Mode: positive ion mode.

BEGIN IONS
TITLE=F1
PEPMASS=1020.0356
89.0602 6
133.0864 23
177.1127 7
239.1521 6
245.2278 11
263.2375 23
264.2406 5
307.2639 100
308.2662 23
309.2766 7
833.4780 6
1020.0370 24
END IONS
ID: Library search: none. No confident formula. Low-mass fragments fit 89.0602 C4H9O2+. Eluted at 9.9 min.

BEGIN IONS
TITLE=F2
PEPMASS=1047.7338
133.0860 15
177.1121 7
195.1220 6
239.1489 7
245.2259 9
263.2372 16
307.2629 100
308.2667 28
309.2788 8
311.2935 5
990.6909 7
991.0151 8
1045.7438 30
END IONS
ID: Best ion formula, uncertain: C58H104NaO14+. This ion alone may not settle the call. Confidence 0.65. Eluted at 10.5 min.

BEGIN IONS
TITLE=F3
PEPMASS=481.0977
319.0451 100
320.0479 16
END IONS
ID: Tentatively myricetin 4'-O-glucopyranoside, O=c1c(O)c(-c2cc(O)c(OC3OC(CO)C(O)C(O)C3O)c(O)c2)oc2cc(O)cc(O)c12 or a related isomer (C21H20O13, [M+H]+). Confidence 0.51. Eluted at 3.6 min.

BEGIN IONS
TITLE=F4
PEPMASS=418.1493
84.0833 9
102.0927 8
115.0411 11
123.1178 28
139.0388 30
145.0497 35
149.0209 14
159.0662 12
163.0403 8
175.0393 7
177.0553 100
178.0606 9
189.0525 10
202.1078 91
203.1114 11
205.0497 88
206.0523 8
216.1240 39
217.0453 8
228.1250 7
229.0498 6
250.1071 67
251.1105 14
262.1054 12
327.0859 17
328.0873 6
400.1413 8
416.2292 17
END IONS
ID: Likely CCN1C(=O)CCC1c1c(O)cc(O)c2c1OC(c1cc(O)c(O)c(O)c1)C(O)C2 or a close isomer (C21H23NO8, [M+H]+). Confidence 0.85. Eluted at 3.4 min.
Ranked candidates for C21H23NO8 [M+H]+: CCN1C(=O)CCC1c1c(O)cc(O)c2c1OC(c1cc(O)c(O)c(O)c1)C(O)C2, p=0.30 | not listed, p=0.70

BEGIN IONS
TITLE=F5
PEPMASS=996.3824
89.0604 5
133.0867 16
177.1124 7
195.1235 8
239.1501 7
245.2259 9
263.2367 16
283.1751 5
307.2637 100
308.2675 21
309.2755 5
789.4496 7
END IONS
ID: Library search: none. No confident formula. Low-mass fragments fit 89.0604 C4H9O2+. Eluted at 10.7 min.

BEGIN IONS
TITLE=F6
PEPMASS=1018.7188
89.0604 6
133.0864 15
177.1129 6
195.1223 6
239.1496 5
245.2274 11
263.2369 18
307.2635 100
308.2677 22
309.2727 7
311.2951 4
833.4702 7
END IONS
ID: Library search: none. No confident formula. Low-mass fragments fit 89.0604 C4H9O2+. Eluted at 10.4 min.

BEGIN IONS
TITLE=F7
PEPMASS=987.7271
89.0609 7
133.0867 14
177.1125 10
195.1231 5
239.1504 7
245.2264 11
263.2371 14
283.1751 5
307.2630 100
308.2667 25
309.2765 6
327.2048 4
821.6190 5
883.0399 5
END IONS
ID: Probably PI 46:1, C55H105O13P, as [M+H-H2O]+. Confidence 0.76. Eluted at 10.0 min.

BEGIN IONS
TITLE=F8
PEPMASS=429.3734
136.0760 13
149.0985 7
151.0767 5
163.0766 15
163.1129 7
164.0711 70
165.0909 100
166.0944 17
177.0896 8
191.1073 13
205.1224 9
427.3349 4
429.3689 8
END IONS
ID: Best ion formula, uncertain: C29H49O2+. This spectrum alone may not be enough to confirm it. Confidence 0.66. Eluted at 8.9 min.
Ranked candidates for C29H48O2 [M+H]+: CCC(CCC(C)C1CCC2C3C(=O)C=C4CC(O)CCC4(C)C3CCC12C)C(C)C, p=0.22 | Stigmastane-3,6-dione, CCC(CCC(C)C1CCC2C3CC(=O)C4CC(=O)CCC4(C)C3CCC12C)C(C)C, p=0.03 | CCC(CCC(C)C1CCC2C3C(C=O)=C4CC(O)CCC4(C)C3CCC12C)C(C)C, p=0.03 | not listed, p=0.72

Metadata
Source given for the study: food metagenome
MS platform: maXis
Sample: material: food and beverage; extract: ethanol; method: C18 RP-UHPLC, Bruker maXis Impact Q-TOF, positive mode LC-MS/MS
Study: Global Foodomics dataset 3500
